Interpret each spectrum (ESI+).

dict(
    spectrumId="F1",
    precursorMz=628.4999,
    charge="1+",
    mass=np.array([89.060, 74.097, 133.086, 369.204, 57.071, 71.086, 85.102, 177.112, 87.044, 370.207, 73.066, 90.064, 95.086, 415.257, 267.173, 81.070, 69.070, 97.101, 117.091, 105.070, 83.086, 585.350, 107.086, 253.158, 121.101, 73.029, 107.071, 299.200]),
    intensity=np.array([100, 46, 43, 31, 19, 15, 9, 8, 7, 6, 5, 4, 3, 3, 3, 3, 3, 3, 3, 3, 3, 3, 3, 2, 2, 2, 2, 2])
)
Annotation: Ion formula probably C32H70NO10+. Likely class: Organooxygen compounds. Estimated probability 0.88. It comes off at 607 s.
Peak assignments: 57.071 = C4H9+ | 71.086 = C5H11+ | 73.066 = C4H9O+ | 85.102 = C6H13+ | 87.044 = C4H7O2+ | 89.060 = C4H9O2+ | 177.112 = C8H17O4+

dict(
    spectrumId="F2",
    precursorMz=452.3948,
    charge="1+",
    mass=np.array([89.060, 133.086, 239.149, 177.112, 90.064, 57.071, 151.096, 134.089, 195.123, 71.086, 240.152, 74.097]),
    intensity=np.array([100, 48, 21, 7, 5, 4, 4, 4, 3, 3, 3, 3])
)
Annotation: Likely CCCCCCCCCCCCCCOCCOCCOCCOCCOCCO or a close isomer (C24H50O6, [M+NH4]+). Likely class: Organooxygen compounds. Estimated probability 0.74. It comes off at 607 s.
Peak assignments: 57.071 = C4H9+ | 239.149 = C10H23O6+
Possible structures for C24H50O6 [M+NH4]+ (probability): CCCCCCCCCCCCCCOCCOCCOCCOCCOCCO: 0.74 | none of these: 0.26

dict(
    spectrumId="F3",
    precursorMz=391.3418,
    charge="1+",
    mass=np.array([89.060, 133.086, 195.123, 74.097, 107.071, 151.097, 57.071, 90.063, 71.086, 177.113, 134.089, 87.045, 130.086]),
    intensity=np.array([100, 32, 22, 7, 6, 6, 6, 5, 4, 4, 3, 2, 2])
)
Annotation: Likely 2-[2-[2-(2-tetradecoxyethoxy)ethoxy]ethoxy]ethanol, CCCCCCCCCCCCCCOCCOCCOCCOCCO or a close isomer (C22H46O5, [M+H]+). Estimated probability 0.71. It comes off at 609 s.
Peak assignments: 57.071 = C4H9+ | 107.071 = C4H11O3+ | 151.097 = C6H15O4+ | 195.123 = C8H19O5+
Possible structures for C22H46O5 [M+H]+ (probability): 2-[2-[2-(2-tetradecoxyethoxy)ethoxy]ethoxy]ethanol, CCCCCCCCCCCCCCOCCOCCOCCOCCO: 0.71 | none of these: 0.29

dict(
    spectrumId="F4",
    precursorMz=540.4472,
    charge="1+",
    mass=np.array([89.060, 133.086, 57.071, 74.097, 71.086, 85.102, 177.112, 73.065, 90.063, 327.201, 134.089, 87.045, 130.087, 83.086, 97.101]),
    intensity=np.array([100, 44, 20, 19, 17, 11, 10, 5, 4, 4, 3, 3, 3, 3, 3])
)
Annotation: Tentatively CCCCCCCCCCCCCCOCCOCCOCCOCCOCCOCCOCCO or a related isomer (C28H58O8, [M+NH4]+). Likely class: Organooxygen compounds. Estimated probability 0.52. It comes off at 610 s.
Peak assignments: 57.071 = C4H9+ | 71.086 = C5H11+ | 73.065 = C4H9O+ | 85.102 = C6H13+
Possible structures for C28H58O8 [M+NH4]+ (probability): CCCCCCCCCCCCCCOCCOCCOCCOCCOCCOCCOCCO: 0.36 | none of these: 0.64

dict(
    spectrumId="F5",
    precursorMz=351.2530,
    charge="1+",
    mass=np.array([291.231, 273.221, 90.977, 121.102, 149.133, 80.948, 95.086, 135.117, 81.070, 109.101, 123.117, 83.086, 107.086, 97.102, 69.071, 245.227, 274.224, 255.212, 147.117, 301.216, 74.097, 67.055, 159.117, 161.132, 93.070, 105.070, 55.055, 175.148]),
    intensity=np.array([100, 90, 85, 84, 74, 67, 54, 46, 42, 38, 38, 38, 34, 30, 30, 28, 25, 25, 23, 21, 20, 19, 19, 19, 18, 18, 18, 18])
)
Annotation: Ion C21H35O4+, likely [M+H]+ of C21H34O4; structure open. Likely class: Prenol lipids. Estimated probability 0.95. It comes off at 613 s.
Peak assignments: 55.055 = C4H7+ | 67.055 = C5H7+ | 69.071 = C5H9+ | 81.070 = C6H9+ | 83.086 = C6H11+ | 93.070 = C7H9+ | 95.086 = C7H11+ | 97.102 = C7H13+ | 105.070 = C8H9+ | 107.086 = C8H11+ | 109.101 = C8H13+ | 123.117 = C9H15+ | 135.117 = C10H15+ | 147.117 = C11H15+ | 149.133 = C11H17+ | 159.117 = C12H15+ | 161.132 = C12H17+ | 175.148 = C13H19+ | 245.227 = C18H29+ | 255.212 = C19H27+ (C2H8O4 lost) | 273.221 = C19H29O+ (C2H6O3 lost) | 301.216 = C20H29O2+ (CH6O2 lost)

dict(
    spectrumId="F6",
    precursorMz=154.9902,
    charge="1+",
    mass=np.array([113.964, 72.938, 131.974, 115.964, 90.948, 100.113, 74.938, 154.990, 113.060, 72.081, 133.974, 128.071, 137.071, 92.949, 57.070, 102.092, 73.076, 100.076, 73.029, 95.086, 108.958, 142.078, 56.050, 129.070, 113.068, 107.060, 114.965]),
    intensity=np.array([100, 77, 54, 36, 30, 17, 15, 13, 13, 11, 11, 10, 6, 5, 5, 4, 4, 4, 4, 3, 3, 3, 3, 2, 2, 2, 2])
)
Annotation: Reads as inorganic or metal-containing ion. A better scan would help confirm this. Estimated probability 0.78. It comes off at 614 s.

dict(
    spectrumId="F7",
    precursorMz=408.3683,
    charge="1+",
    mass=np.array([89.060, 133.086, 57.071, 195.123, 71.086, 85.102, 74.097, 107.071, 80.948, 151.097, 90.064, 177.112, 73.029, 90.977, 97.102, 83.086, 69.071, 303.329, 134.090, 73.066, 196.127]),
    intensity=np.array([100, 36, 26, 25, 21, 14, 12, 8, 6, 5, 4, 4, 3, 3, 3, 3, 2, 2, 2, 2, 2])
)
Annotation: Tentatively 2-[2-[2-(2-tetradecoxyethoxy)ethoxy]ethoxy]ethanol, CCCCCCCCCCCCCCOCCOCCOCCOCCO or a related isomer (C22H46O5, [M+NH4]+). Estimated probability 0.61. It comes off at 615 s.
Peak assignments: 57.071 = C4H9+ | 71.086 = C5H11+ | 85.102 = C6H13+ | 107.071 = C4H11O3+ | 151.097 = C6H15O4+ | 195.123 = C8H19O5+
Possible structures for C22H46O5 [M+NH4]+ (probability): 2-[2-[2-(2-tetradecoxyethoxy)ethoxy]ethoxy]ethanol, CCCCCCCCCCCCCCOCCOCCOCCOCCO: 0.61 | none of these: 0.39

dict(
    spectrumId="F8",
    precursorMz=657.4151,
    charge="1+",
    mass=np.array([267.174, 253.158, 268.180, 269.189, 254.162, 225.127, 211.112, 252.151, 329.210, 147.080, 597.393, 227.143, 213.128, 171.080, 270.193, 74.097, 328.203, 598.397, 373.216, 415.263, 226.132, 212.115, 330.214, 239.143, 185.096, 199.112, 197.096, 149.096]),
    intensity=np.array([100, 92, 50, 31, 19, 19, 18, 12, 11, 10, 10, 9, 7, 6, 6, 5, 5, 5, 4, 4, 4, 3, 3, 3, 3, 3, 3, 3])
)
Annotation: Ion C42H57O6+, likely [2M+H]+ of C21H28O3; structure open. This ion alone may not settle the call. Estimated probability 0.70. It comes off at 615 s.
Peak assignments: 147.080 = C10H11O+ | 171.080 = C12H11O+ | 211.112 = C15H15O+ | 213.128 = C15H17O+ | 225.127 = C16H17O+ | 227.143 = C16H19O+ | 252.151 = C18H20O+• | 253.158 = C18H21O+ | 267.174 = C19H23O+ | 415.263 = C29H35O2+ | 597.393 = C40H53O4+ (C2H4O2 lost)

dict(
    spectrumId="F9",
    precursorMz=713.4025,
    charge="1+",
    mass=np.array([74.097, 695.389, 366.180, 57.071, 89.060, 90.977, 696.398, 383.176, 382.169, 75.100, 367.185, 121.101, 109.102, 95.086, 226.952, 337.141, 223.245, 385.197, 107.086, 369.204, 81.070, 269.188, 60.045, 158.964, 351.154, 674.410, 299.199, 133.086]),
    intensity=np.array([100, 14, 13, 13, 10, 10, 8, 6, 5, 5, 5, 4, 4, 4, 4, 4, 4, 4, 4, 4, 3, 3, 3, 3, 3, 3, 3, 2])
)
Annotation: By mass alone: 89.060 C4H9O2+, 74.097 C4H12N+. It comes off at 615 s.

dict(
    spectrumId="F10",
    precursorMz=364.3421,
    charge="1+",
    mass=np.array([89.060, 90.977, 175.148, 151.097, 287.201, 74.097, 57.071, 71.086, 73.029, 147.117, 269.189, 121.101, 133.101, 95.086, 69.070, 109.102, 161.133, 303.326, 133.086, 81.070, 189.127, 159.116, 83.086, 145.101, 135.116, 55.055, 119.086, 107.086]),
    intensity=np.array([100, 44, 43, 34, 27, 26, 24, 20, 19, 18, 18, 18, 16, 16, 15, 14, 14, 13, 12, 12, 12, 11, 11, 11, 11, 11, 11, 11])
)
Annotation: Ion formula probably C20H46NO4+. Estimated probability 0.61. It comes off at 617 s.
Peak assignments: 55.055 = C4H7+ | 57.071 = C4H9+ | 69.070 = C5H9+ | 71.086 = C5H11+ | 73.029 = C3H5O2+ | 81.070 = C6H9+ | 83.086 = C6H11+ | 95.086 = C7H11+ | 107.086 = C8H11+ | 109.102 = C8H13+ | 119.086 = C9H11+ | 147.117 = C11H15+ | 151.097 = C6H15O4+ | 161.133 = C12H17+ | 175.148 = C13H19+

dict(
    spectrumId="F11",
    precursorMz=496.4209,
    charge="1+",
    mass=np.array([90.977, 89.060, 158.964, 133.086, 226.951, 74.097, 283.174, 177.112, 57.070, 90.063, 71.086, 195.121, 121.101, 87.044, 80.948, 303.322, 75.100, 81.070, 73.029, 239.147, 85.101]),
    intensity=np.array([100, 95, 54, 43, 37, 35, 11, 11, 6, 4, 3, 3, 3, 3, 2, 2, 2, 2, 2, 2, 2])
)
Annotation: Ion formula probably C26H58NO7+. It comes off at 617 s.

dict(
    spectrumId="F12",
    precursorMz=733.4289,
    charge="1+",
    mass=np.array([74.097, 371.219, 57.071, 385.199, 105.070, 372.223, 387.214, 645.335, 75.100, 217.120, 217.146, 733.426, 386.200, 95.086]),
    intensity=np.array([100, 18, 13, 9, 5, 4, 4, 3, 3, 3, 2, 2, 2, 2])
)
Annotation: By mass alone: 105.070 C8H9+, 74.097 C4H12N+. It comes off at 619 s.

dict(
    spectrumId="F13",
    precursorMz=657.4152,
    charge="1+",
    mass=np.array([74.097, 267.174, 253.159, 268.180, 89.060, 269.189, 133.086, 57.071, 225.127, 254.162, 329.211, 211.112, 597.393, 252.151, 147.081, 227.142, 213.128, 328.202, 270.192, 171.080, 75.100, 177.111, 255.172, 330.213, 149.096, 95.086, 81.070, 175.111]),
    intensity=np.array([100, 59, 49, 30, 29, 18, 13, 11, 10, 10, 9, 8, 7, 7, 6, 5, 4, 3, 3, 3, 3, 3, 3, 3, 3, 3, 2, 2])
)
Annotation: Ion C42H57O6+, likely [M+H]+ of C42H56O6; structure open. A better scan would help confirm this. Estimated probability 0.90. It comes off at 620 s.
Peak assignments: 57.071 = C4H9+ | 147.081 = C10H11O+ | 211.112 = C15H15O+ | 213.128 = C15H17O+ | 225.127 = C16H17O+ | 253.159 = C18H21O+ | 267.174 = C19H23O+ | 329.211 = C21H29O3+ | 597.393 = C40H53O4+ (C2H4O2 lost)
Possible structures for C42H56O6 [M+H]+ (probability): Hispidanin B, C=C1CCC2C(C)(C)CCCC2(C(=O)O)C1CC1C(C)=CCCC12C(=O)Oc1ccc3c(c12)C(OC(C)=O)CC1C(C)(C)CCCC31C: 0.15 | CC(=O)OC1CC2C(C)(C)CCCC2(C)c2ccc3c(c21)C1(CCC=C(C)C1CC1C2(C)CCC4C(C)(C)CCCC41C(=O)O2)C(=O)O3: 0.04 | none of these: 0.81

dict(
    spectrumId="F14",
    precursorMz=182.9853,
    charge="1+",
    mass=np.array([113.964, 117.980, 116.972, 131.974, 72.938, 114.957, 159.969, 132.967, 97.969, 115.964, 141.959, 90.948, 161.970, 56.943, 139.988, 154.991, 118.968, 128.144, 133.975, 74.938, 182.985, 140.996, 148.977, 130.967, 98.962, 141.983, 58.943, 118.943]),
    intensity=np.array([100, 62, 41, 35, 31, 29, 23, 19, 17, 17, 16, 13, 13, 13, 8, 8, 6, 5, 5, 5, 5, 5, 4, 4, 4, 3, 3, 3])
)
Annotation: Reads as inorganic or metal-containing ion. Estimated probability 0.80. It comes off at 621 s.

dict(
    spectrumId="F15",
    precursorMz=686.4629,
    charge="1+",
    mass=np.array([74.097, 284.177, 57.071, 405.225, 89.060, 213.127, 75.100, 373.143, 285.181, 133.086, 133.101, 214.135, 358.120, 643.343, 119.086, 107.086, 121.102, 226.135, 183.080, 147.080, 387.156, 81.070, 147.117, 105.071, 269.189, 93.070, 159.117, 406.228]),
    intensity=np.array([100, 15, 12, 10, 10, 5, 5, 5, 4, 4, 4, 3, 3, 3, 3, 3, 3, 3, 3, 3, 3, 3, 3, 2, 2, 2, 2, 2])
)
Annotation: Ion formula probably C40H64NO8+. This ion alone may not settle the call. Estimated probability 0.51. It comes off at 622 s.
Peak assignments: 57.071 = C4H9+ | 74.097 = C4H12N+ | 213.127 = C15H17O+ | 284.177 = C19H24O2+• | 373.143 = C24H21O4+

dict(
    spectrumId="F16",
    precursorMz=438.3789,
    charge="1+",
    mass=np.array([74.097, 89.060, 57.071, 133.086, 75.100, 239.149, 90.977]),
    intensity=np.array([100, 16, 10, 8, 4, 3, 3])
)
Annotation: Composition C23H52NO6+; not identified further. Likely class: Organooxygen compounds. A better scan would help confirm this. Estimated probability 0.95. It comes off at 623 s.
Peak assignments: 57.071 = C4H9+

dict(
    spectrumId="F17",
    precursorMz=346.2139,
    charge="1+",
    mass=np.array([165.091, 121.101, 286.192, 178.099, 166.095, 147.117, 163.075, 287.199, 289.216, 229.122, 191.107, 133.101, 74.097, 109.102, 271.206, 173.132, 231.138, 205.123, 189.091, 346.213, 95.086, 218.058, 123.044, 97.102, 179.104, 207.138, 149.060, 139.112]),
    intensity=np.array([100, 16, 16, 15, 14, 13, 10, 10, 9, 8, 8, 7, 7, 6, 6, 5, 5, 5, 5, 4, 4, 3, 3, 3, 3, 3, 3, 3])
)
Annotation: By mass alone: 147.117 C11H15+, 109.102 C8H13+, 74.097 C4H12N+. It comes off at 626 s.

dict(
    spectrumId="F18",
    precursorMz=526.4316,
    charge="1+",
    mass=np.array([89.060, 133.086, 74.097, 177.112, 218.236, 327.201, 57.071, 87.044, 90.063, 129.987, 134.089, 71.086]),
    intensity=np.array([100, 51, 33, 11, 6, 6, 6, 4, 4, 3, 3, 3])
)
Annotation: Ion formula probably C27H60NO8+. Likely class: Organooxygen compounds. Estimated probability 0.62. It comes off at 629 s.
Peak assignments: 57.071 = C4H9+ | 327.201 = C14H31O8+

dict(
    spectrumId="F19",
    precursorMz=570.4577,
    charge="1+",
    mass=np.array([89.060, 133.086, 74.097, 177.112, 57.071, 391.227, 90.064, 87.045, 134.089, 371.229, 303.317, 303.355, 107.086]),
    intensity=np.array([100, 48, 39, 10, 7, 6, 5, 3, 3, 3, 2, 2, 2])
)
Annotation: Ion formula probably C29H64NO9+. Likely class: Organooxygen compounds. Estimated probability 0.83. It comes off at 630 s.
Peak assignments: 57.071 = C4H9+ | 89.060 = C4H9O2+ | 177.112 = C8H17O4+

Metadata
Source given for the study: environmental samples
Mass spectrometer: Q Exactive HF
Preparation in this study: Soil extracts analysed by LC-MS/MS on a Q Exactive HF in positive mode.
Material: forest soil
Setting: forest
Method: positive mode LC-MS/MS, Q Exactive HF
Study: Tuebingen Forest Soil Meta-Metabolome
